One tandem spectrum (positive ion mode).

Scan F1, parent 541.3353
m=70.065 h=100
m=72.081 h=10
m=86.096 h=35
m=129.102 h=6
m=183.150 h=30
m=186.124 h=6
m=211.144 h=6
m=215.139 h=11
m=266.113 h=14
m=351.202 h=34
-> Best ion formula, uncertain: C25H45N6O7+. This ion alone may not settle the call. Retention 165 s.
Peak formulas, by exact mass: 70.065 C4H8N+ | 72.081 C4H10N+ | 86.096 C5H12N+ | 129.102 C6H13N2O+ | 183.150 C10H19N2O+ | 186.124 C8H16N3O2+ | 211.144 C11H19N2O2+ | 215.139 C10H19N2O3+ | 266.113 C12H16N3O4+ | 351.202 C17H27N4O4+

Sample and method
Species: Lactobacillus reuteri
Acquired on: Q Exactive
Preparation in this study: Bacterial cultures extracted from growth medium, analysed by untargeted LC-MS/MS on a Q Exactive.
Run details: treatment: bile acids added; time: 72 h; material: bacterial culture; strain: G000016825 | Limosilactobacillus reuteri CF48-3A
Study: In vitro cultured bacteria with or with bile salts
